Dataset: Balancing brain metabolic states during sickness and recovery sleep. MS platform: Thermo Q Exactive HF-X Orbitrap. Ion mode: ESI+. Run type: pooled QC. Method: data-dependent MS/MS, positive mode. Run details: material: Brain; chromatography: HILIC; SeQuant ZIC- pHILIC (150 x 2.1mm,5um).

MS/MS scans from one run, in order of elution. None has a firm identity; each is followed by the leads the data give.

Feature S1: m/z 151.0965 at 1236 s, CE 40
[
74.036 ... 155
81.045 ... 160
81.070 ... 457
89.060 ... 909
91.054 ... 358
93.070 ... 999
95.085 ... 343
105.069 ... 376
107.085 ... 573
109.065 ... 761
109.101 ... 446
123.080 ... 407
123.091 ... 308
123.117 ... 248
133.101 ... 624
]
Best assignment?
Likely formula C6H14O4 ([M+H]+, ion C6H15O4+). Some main peaks are unassigned, so the spectrum may be mixed. The spectrum may be mixed.

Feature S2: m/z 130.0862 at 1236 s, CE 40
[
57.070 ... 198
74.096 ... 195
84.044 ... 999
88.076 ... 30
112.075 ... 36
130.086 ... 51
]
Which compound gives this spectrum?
Likely formula C6H11NO2 ([M+H]+, ion C6H12NO2+). Estimated probability 0.86. The spectrum may be mixed.
Fragment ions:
57.070 = C4H9+ loss of C2H3NO2
74.096 = C4H12N+ loss of C2O2
84.044 = C4H6NO+ loss of C2H6O
130.086 = precursor

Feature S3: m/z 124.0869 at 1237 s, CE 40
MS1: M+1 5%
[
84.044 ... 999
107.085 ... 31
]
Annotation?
Tentative composition C6H10N3+. Some main peaks are unassigned, so the spectrum may be mixed.

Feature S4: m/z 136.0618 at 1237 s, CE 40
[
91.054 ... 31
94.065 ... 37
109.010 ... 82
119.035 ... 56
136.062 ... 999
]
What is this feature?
The ion is C5H6N5+. The spectrum may be mixed.

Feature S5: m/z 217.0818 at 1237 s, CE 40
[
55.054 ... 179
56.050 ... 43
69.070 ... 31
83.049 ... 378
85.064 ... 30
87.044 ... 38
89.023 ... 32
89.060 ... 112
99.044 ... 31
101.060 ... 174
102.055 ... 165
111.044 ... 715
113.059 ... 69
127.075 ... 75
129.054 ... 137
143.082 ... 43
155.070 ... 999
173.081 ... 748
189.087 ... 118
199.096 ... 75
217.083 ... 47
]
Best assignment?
Likely formula C8H12N2O5 ([M+H]+, ion C8H13N2O5+). Likely class: Carboxylic acids and derivatives. Estimated probability 0.87. The spectrum may be mixed.
Fragment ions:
55.054 = C4H7+ loss of C4H6N2O5
56.050 = C3H6N+ loss of C5H7NO5
83.049 = C5H7O+ loss of C3H6N2O4
89.060 = C4H9O2+ loss of C4H4N2O3
101.060 = C5H9O2+ loss of C3H4N2O3
102.055 = C4H8NO2+ loss of C4H5NO3
111.044 = C6H7O2+ loss of C2H6N2O3
113.059 = C6H9O2+ loss of C2H4N2O3
127.075 = C7H11O2+ loss of CH2N2O3
129.054 = C6H9O3+ loss of C2H4N2O2
143.082 = C6H11N2O2+ loss of C2H2O3
189.087 = C7H13N2O4+ loss of CO
217.083 = precursor

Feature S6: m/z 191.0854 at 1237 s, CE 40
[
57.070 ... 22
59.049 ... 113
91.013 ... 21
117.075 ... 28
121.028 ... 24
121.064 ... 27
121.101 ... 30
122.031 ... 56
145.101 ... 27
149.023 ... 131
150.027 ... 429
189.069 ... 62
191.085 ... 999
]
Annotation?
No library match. Formula: undetermined. Low-mass fragments fit 59.049 C3H7O+, 57.070 C4H9+. The spectrum may be mixed.

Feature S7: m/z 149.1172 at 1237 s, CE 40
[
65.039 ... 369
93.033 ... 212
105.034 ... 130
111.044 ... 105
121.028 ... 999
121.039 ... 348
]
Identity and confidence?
Tentative composition C7H17O3+. The spectrum may be mixed.

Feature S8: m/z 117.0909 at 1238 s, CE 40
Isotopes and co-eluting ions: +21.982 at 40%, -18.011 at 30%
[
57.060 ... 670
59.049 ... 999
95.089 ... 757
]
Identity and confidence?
The ion is C6H13O2+.

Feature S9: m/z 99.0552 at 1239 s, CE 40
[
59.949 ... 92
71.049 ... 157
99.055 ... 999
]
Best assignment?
Tentative composition C4H7N2O+. This scan alone may not settle the call. The spectrum may be mixed.

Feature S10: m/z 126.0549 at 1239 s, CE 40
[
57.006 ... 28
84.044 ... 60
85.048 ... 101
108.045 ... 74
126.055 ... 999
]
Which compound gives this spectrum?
The ion is C6H8NO2+. Estimated probability 0.92. The spectrum may be mixed.
Candidates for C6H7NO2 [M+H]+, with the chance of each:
N-(3-oxobut-1-enylidene)acetamide, CC(=O)C=C=NC(C)=O, p=0.10
4-hydroxy-1,3-dihydroazepin-2-one, O=C1CC(O)=CC=CN1, p=0.04
4-methyl-2-methylidene-3H-1,3-oxazin-6-one, C=C1NC(C)=CC(=O)O1, p=0.03
not listed, p=0.83
Fragment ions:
84.044 = C4H6NO+ loss of C2H2O
108.045 = C6H6NO+ loss of H2O
126.055 = precursor

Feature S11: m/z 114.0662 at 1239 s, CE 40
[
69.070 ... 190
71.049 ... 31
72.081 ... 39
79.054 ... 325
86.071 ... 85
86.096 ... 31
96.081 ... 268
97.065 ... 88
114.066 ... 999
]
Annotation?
Tentative composition C4H8N3O+. The call may need more than this one scan. The spectrum may be mixed.

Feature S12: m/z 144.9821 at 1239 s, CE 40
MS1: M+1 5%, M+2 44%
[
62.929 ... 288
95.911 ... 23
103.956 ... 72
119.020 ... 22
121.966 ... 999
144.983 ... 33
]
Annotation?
Likely inorganic or metal-containing ion. Estimated probability 0.80.

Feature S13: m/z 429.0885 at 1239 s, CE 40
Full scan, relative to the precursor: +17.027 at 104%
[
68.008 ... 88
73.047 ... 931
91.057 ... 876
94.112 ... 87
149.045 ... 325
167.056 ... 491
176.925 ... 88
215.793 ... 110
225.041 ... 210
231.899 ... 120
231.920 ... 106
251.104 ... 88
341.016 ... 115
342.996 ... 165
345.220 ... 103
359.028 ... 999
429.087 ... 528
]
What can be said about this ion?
Likely siloxane background ion. Estimated probability 0.95.

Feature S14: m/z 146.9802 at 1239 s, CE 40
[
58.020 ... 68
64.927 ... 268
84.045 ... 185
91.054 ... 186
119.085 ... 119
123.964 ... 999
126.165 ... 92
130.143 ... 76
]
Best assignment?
Likely inorganic or metal-containing ion. This scan alone may not settle the call. Estimated probability 0.78. The spectrum may be mixed.

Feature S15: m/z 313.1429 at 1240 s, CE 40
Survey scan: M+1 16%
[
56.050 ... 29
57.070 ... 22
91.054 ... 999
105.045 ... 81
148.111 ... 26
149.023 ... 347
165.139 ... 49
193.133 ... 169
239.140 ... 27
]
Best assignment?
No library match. Formula: undetermined. Low-mass fragments fit 105.045 C6H5N2+, 91.054 C7H7+.

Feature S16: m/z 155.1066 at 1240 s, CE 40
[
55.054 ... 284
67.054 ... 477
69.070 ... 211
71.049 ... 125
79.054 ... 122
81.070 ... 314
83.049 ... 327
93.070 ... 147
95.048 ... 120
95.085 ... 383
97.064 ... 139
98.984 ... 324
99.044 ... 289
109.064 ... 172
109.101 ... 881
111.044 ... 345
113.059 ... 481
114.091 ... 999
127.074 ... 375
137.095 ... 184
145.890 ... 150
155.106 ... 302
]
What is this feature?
Likely formula C9H14O2 ([M+H]+, ion C9H15O2+). Estimated probability 0.87. The spectrum may be mixed.
Fragment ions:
55.054 = C4H7+ loss of C5H8O2
67.054 = C5H7+ loss of C4H8O2
69.070 = C5H9+ loss of C4H6O2
71.049 = C4H7O+ loss of C5H8O
79.054 = C6H7+ loss of C3H8O2
81.070 = C6H9+ loss of C3H6O2
83.049 = C5H7O+ loss of C4H8O
93.070 = C7H9+ loss of C2H6O2
95.048 = C6H7O+ loss of C3H8O
95.085 = C7H11+ loss of C2H4O2
97.064 = C6H9O+ loss of C3H6O
99.044 = C5H7O2+ loss of C4H8
109.064 = C7H9O+ loss of C2H6O
109.101 = C8H13+ loss of CH2O2
111.044 = C6H7O2+ loss of C3H8
113.059 = C6H9O2+ loss of C3H6
127.074 = C7H11O2+ loss of C2H4
137.095 = C9H13O+ loss of H2O
155.106 = precursor

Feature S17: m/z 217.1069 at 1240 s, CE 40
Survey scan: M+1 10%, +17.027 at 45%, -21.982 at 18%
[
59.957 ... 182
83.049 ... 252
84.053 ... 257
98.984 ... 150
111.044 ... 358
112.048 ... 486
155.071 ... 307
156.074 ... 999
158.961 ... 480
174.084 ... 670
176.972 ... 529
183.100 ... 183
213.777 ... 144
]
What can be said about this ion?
The ion is C10H17O5+. Another ion of the same compound would help confirm this. Some main peaks are unassigned, so the spectrum may be mixed.

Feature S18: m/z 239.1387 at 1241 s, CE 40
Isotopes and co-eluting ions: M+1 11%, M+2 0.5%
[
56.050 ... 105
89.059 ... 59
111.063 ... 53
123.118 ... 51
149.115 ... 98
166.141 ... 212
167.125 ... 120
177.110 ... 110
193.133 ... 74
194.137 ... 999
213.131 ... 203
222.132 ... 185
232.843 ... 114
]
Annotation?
Tentative composition C12H19N2O3+. The call may need more than this one scan. Some main peaks are unassigned, so the spectrum may be mixed.

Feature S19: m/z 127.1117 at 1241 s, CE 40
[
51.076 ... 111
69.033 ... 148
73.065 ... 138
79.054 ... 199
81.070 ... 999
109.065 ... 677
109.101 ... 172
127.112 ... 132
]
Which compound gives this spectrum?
Likely formula C8H14O ([M+H]+, ion C8H15O+). Estimated probability 0.90. The spectrum may be mixed.
Fragment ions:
69.033 = C4H5O+ loss of C4H10
73.065 = C4H9O+ loss of C4H6
79.054 = C6H7+ loss of C2H8O
81.070 = C6H9+ loss of C2H6O
109.101 = C8H13+ loss of H2O
127.112 = precursor

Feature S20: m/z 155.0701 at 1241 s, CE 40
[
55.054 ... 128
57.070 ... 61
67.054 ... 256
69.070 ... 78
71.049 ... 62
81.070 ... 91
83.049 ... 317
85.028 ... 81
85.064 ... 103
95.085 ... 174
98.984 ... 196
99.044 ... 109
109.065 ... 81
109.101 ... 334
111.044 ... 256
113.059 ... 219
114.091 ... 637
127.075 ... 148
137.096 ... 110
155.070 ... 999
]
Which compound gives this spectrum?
The ion is C8H11O3+. Possibly formed in the source. Estimated probability 0.99. The spectrum may be mixed.
Fragment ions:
55.054 = C4H7+ loss of C4H4O3
57.070 = C4H9+ loss of C4H2O3
67.054 = C5H7+ loss of C3H4O3
69.070 = C5H9+ loss of C3H2O3
71.049 = C4H7O+ loss of C4H4O2
81.070 = C6H9+ loss of C2H2O3
83.049 = C5H7O+ loss of C3H4O2
85.028 = C4H5O2+ loss of C4H6O
85.064 = C5H9O+ loss of C3H2O2
99.044 = C5H7O2+ loss of C3H4O
109.065 = C7H9O+ loss of CH2O2
111.044 = C6H7O2+ loss of C2H4O
113.059 = C6H9O2+ loss of C2H2O
127.075 = C7H11O2+ loss of CO
155.070 = precursor

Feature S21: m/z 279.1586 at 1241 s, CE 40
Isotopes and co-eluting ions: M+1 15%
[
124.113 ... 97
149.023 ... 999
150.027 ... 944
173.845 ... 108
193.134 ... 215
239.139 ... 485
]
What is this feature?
[M+H]+ of C16H22O4; a weak lead is Dibutyl phthalate, CCCCOC(=O)c1ccccc1C(=O)OCCCC or something close to it. Some main peaks are unassigned, so the spectrum may be mixed.

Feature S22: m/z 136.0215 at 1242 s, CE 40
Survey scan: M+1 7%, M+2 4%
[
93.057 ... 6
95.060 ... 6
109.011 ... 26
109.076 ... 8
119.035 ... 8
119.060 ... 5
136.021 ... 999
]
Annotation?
The ion is C7H6NS+.
